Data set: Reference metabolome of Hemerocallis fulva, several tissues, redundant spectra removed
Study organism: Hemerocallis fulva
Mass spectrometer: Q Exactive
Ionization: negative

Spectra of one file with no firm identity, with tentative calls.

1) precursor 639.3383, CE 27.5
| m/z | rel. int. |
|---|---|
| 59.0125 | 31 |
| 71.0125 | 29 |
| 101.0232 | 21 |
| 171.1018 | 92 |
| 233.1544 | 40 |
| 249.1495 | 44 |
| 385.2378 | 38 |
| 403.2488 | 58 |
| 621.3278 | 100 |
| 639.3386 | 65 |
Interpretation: Best ion formula, uncertain: C33H51O12-.
Peak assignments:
233.1544 C15H21O2-
249.1495 C15H21O3-
385.2378 C24H33O4-
403.2488 C24H35O5-
621.3278 C33H49O11- (H2O lost)
639.3386 C33H51O12- precursor

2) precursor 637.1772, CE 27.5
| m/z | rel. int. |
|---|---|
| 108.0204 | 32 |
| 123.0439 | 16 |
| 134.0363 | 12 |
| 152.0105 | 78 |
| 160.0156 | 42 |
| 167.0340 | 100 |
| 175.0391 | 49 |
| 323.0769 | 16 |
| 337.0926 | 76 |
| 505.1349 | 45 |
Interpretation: C29H33O16-; most likely C29H34O16 as [M-H]-. No structure assigned.

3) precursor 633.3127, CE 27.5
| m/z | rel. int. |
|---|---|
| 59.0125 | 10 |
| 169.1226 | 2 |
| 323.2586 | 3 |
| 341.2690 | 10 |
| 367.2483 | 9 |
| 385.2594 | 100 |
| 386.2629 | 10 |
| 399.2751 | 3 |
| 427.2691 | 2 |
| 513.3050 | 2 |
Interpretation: Best ion formula, uncertain: C30H49O14-.
Peak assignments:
341.2690 C20H37O4-
367.2483 C21H35O5-
385.2594 C21H37O6-

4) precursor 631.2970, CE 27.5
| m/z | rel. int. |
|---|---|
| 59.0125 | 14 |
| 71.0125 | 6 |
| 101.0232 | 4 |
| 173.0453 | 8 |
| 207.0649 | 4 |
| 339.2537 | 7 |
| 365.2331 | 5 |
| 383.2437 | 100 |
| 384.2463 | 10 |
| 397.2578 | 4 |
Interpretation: C30H47O14-; most likely C30H48O14 as [M-H]-. No structure assigned.
Peak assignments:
173.0453 C7H9O5-
339.2537 C20H35O4-
365.2331 C21H33O5-
383.2437 C21H35O6-

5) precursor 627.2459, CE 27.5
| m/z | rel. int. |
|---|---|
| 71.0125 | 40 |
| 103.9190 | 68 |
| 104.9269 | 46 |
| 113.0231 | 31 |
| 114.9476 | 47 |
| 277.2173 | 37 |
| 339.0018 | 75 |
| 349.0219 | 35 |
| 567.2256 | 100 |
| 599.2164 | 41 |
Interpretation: Precursor loses C2H4 to 599.2164, C2H4O2 to 567.2256.

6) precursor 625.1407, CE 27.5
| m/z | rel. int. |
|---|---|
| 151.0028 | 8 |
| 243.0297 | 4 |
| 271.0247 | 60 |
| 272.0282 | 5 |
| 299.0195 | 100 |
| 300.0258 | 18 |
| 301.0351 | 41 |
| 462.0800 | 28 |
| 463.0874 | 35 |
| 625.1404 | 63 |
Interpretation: [M-H]- of C27H30O17; a weak lead is q-Gal-glu, O=c1c(OC2OC(CO)C(O)C(O)C2O)c(-c2ccc(O)c(O)c2)oc2cc(OC3OC(CO)C(O)C(O)C3O)cc(O)c12 or something close to it.
Peak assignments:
243.0297 C13H7O5-
301.0351 C15H9O7-
462.0800 C21H18O12-•
463.0874 C21H19O12-
625.1404 C27H29O17- precursor
Ranked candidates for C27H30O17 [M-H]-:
q-Gal-glu, O=c1c(OC2OC(CO)C(O)C(O)C2O)c(-c2ccc(O)c(O)c2)oc2cc(OC3OC(CO)C(O)C(O)C3O)cc(O)c12, p=0.65
COC1OC(Oc2cc(O)c3c(=O)c(OC4OC(CO)C(O)C(O)C4O)c(-c4ccc(O)c(O)c4)oc3c2)C(O)C(O)C1O, p=0.04
none of these, p=0.31

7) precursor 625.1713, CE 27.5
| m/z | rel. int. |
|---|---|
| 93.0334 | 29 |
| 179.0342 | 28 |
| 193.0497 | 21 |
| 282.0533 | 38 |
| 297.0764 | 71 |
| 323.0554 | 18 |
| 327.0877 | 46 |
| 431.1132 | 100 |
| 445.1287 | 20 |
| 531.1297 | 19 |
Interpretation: Best ion formula, uncertain: C35H29O11-.
Peak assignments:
179.0342 C9H7O4-
282.0533 C16H10O5-•
297.0764 C17H13O5-
327.0877 C18H15O6-
431.1132 C25H19O7-
445.1287 C26H21O7-
531.1297 C29H23O10- (C6H6O lost)

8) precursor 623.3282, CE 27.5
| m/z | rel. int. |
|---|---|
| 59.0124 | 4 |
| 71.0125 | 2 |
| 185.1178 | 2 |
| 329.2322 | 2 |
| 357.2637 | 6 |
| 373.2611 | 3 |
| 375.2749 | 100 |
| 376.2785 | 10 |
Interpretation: C29H51O14-; most likely C29H52O14 as [M-H]-. No structure assigned.
Peak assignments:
375.2749 C20H39O6-

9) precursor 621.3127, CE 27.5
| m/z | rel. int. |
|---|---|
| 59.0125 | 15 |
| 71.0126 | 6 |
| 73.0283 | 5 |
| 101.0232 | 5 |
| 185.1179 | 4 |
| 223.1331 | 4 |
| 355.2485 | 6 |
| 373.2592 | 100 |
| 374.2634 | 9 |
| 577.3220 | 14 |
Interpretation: C29H49O14-; most likely C29H50O14 as [M-H]-. No structure assigned.
Peak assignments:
185.1179 C10H17O3-
355.2485 C20H35O5-
373.2592 C20H37O6-
577.3220 C28H49O12- (CO2 lost)

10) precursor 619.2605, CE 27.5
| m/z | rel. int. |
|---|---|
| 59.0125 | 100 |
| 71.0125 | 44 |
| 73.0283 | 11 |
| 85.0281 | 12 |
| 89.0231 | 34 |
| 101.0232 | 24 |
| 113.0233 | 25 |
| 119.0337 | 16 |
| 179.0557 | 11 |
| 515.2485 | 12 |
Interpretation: Best ion formula, uncertain: C28H43O15-. This spectrum alone may not be enough to confirm it.

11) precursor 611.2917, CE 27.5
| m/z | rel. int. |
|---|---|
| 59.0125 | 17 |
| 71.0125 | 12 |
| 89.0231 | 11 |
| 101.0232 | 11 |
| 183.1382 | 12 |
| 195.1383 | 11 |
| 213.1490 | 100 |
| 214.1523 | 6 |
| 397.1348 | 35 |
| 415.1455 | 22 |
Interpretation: Best ion formula, uncertain: C27H47O15-.
Peak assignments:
183.1382 C11H19O2-
195.1383 C12H19O2-
213.1490 C12H21O3-
397.1348 C15H25O12-
415.1455 C15H27O13-

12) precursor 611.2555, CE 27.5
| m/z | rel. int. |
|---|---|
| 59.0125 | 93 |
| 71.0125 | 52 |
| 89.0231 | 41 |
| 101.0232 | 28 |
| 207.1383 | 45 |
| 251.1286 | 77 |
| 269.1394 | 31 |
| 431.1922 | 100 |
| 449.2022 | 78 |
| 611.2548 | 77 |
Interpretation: Precursor loses C6H10O5 to 449.2022, C6H12O6 to 431.1922.

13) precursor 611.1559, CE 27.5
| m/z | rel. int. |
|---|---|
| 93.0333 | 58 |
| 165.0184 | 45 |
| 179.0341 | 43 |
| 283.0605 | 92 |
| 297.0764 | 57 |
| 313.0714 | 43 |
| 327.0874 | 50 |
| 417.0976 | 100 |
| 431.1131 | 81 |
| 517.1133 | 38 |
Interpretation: Best ion formula, uncertain: C34H27O11-.
Peak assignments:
283.0605 C16H11O5-
297.0764 C17H13O5-
313.0714 C17H13O6-
327.0874 C18H15O6-
417.0976 C24H17O7-
431.1131 C25H19O7-
517.1133 C28H21O10- (C6H6O lost)

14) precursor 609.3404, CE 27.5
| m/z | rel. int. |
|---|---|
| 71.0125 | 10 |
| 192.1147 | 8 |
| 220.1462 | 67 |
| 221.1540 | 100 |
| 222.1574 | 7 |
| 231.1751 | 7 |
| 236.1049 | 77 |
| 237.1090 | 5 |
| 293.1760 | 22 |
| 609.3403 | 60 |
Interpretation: No annotation.

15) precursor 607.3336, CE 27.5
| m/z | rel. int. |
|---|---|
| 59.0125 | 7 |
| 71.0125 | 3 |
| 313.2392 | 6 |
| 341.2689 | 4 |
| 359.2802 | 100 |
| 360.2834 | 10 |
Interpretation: C29H51O13-; most likely C29H52O13 as [M-H]-. No structure assigned.
Peak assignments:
313.2392 C18H33O4-
359.2802 C20H39O5-

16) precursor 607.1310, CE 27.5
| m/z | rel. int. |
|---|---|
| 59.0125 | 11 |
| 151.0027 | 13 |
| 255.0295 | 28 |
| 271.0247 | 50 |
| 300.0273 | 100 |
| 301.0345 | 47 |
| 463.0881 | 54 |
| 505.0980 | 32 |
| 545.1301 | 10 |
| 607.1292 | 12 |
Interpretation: [M-H]- of C27H28O16; a weak lead is CC(O)(CC(=O)O)CC(=O)OCC1OC(Oc2c(-c3ccc(O)c(O)c3)oc3cc(O)cc(O)c3c2=O)C(O)C(O)C1O or something close to it. Likely class: Flavonoids.
Peak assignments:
300.0273 C15H8O7-•
463.0881 C21H19O12-
505.0980 C23H21O13-
545.1301 C26H25O13- (CH2O3 lost)
607.1292 C27H27O16- precursor
Ranked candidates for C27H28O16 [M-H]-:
CC(O)(CC(=O)O)CC(=O)OCC1OC(Oc2c(-c3ccc(O)c(O)c3)oc3cc(O)cc(O)c3c2=O)C(O)C(O)C1O, p=0.29
none of these, p=0.71

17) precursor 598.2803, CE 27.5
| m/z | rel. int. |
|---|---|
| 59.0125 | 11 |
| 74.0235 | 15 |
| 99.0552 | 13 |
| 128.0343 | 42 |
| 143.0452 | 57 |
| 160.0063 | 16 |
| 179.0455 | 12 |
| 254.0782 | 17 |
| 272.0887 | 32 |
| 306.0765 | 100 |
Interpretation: C28H44N3O9S-; most likely C28H45N3O9S as [M-H]-. No structure assigned. Likely class: Carboxylic acids and derivatives.
Peak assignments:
179.0455 C8H7N2O3-
254.0782 C10H12N3O5-
272.0887 C10H14N3O6-

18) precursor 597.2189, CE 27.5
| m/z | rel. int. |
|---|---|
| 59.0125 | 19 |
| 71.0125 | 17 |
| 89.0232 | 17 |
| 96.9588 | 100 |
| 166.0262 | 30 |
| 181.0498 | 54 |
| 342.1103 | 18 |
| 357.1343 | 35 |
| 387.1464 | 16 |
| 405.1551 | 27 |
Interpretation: Composition C28H37O14-; not identified further.

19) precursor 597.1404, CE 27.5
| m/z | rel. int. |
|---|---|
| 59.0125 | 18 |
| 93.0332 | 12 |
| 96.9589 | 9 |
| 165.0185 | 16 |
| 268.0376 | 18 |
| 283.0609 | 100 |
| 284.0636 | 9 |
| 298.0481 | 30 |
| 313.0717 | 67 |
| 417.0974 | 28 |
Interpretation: Best ion formula, uncertain: C33H25O11-.
Peak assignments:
165.0185 C8H5O4-
268.0376 C15H8O5-•
283.0609 C16H11O5-
298.0481 C16H10O6-•
313.0717 C17H13O6-
417.0974 C24H17O7-

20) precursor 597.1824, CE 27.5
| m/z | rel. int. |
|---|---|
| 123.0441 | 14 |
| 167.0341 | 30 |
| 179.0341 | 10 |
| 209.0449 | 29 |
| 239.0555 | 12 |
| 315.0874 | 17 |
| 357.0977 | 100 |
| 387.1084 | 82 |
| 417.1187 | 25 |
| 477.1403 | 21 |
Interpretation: [M-H]- of C27H34O15; best candidate, uncertain: Phloretin + C-Hex, C-Hex, O=C(CCc1ccc(O)cc1)c1c(O)c(C2OC(CO)C(O)C(O)C2O)c(O)c(C2OC(CO)C(O)C(O)C2O)c1O.
Peak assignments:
209.0449 C10H9O5-
239.0555 C11H11O6-
315.0874 C17H15O6-
357.0977 C19H17O7-
387.1084 C20H19O8-
417.1187 C21H21O9-
477.1403 C23H25O11-
Ranked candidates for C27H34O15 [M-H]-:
Phloretin + C-Hex, C-Hex, O=C(CCc1ccc(O)cc1)c1c(O)c(C2OC(CO)C(O)C(O)C2O)c(O)c(C2OC(CO)C(O)C(O)C2O)c1O, p=0.53
none of these, p=0.47

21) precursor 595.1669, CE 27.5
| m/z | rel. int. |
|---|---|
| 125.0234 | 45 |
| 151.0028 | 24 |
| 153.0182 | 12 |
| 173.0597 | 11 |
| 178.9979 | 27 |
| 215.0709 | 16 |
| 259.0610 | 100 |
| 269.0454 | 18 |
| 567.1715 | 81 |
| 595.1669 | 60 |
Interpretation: Precursor loses CO to 567.1715.

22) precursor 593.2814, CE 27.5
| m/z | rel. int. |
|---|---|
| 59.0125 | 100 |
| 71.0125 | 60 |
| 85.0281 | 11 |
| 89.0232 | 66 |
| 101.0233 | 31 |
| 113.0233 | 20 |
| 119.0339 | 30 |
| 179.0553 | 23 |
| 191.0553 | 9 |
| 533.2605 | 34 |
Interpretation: Best ion formula, uncertain: C27H45O14-. This spectrum alone may not be enough to confirm it.

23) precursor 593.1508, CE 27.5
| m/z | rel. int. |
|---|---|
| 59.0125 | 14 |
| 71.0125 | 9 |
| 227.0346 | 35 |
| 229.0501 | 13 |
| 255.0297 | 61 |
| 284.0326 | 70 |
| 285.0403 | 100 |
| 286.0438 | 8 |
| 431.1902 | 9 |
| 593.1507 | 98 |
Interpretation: [M-H]- of C27H30O15; a weak lead is kaempferol-3-O-rutinoside, CC1OC(OCC2OC(Oc3c(-c4ccc(O)cc4)oc4cc(O)cc(O)c4c3=O)C(O)C(O)C2O)C(O)C(O)C1O or something close to it. Likely class: Flavonoids.
Peak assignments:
227.0346 C13H7O4-
229.0501 C13H9O4-
284.0326 C15H8O6-•
285.0403 C15H9O6-
593.1507 C27H29O15- precursor
Ranked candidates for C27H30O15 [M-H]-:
kaempferol-3-O-rutinoside, CC1OC(OCC2OC(Oc3c(-c4ccc(O)cc4)oc4cc(O)cc(O)c4c3=O)C(O)C(O)C2O)C(O)C(O)C1O, p=0.65
Kaempferol-3-O-glucoside-3''-rhamnoside, CC1OC(OC2C(O)C(CO)OC(Oc3c(-c4ccc(O)cc4)oc4cc(O)cc(O)c4c3=O)C2O)C(O)C(O)C1O, p=0.03
Kaempferol-7-O-neohesperidoside, CC1OC(OC2C(Oc3c(-c4ccc(O)cc4)oc4cc(O)cc(O)c4c3=O)OC(CO)C(O)C2O)C(O)C(O)C1O, p=0.03
none of these, p=0.29

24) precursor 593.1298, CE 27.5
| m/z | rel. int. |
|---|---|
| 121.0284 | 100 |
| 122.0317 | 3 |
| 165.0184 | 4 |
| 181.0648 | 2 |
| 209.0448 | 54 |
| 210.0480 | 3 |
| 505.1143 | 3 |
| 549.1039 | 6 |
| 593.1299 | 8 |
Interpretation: C30H25O13-; most likely C30H26O13 as [M-H]-. No structure assigned.

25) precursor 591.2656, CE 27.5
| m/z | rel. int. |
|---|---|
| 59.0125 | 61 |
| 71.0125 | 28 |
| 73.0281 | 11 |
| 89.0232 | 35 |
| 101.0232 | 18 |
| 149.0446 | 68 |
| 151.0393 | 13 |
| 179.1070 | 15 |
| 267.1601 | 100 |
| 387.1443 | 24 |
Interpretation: Best ion formula, uncertain: C27H43O14-.

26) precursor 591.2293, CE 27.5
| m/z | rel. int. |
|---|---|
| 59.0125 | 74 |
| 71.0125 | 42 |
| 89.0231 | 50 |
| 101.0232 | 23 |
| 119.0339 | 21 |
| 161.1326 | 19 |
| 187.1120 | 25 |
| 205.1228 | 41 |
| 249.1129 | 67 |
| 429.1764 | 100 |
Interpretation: Precursor loses C6H10O5 to 429.1764.

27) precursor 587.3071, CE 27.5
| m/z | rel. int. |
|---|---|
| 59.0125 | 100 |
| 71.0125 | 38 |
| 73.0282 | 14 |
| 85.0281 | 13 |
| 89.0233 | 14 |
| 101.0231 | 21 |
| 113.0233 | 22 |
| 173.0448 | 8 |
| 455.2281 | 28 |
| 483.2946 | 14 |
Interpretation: Best ion formula, uncertain: C29H47O12-. This spectrum alone may not be enough to confirm it.

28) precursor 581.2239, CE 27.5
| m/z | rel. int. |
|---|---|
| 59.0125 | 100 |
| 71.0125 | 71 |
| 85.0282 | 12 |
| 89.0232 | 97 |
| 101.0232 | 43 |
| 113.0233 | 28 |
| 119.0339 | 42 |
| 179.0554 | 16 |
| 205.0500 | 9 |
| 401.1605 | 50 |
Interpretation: Best ion formula, uncertain: C28H37O13-. This spectrum alone may not be enough to confirm it.

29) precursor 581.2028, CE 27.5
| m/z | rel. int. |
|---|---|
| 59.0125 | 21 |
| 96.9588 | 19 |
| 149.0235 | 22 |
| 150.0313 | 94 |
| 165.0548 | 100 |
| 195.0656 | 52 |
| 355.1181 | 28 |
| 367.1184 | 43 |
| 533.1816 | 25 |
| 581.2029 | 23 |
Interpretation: C31H33O11-; most likely C31H34O11 as [M-H]-. No structure assigned.

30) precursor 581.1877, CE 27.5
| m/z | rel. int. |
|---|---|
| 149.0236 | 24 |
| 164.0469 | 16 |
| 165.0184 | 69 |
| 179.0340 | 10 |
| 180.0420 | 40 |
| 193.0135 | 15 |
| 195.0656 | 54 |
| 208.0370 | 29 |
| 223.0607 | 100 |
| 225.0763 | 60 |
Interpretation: Best ion formula, uncertain: C27H33O14-.
Peak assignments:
149.0236 C8H5O3-
180.0420 C9H8O4-•
193.0135 C9H5O5-
195.0656 C10H11O4-
208.0370 C10H8O5-•
223.0607 C11H11O5-
225.0763 C11H13O5-

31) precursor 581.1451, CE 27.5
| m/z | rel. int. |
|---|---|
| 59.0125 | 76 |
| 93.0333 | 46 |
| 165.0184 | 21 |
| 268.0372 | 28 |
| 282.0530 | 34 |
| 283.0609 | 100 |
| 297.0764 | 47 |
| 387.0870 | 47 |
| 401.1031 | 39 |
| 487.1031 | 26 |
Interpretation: Best ion formula, uncertain: C33H25O10-.
Peak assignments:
268.0372 C15H8O5-•
282.0530 C16H10O5-•
283.0609 C16H11O5-
297.0764 C17H13O5-
387.0870 C23H15O6-
401.1031 C24H17O6-
487.1031 C27H19O9- (C6H6O lost)
Ranked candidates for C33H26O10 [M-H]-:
COc1ccc(C2CC(=O)c3c(cc(OC)c(C)c3O)O2)cc1-c1c(O)cc(O)c2c(=O)cc(-c3ccc(O)cc3)oc12, p=0.21
none of these, p=0.79

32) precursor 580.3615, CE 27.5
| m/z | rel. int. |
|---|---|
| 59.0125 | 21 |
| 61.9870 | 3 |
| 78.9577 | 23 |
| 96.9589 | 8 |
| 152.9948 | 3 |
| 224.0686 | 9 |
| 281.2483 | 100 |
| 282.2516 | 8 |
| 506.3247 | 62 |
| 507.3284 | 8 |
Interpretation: A weak lead: LPC 18:1, C26H52NO7P, [M+CH3COO]-.
Peak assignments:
224.0686 C7H15NO5P-
281.2483 C18H33O2-
506.3247 C25H49NO7P- (C3H6O2 lost)

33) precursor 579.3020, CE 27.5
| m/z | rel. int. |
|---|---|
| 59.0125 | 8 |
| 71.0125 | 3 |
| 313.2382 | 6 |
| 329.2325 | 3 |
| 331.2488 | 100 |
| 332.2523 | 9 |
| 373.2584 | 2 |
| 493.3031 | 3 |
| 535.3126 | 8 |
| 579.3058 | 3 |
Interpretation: Best ion formula, uncertain: C27H47O13-.
Peak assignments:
313.2382 C18H33O4-
331.2488 C18H35O5-
535.3126 C26H47O11- (CO2 lost)
579.3058 C27H47O13- precursor

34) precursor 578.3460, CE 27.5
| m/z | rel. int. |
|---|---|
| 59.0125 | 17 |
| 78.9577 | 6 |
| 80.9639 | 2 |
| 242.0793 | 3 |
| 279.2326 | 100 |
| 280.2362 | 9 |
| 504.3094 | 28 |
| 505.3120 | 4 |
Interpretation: A weak lead: LPC 18:2, C26H50NO7P, [M+CH3COO]-.
Peak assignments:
279.2326 C18H31O2-
504.3094 C25H47NO7P- (C3H6O2 lost)
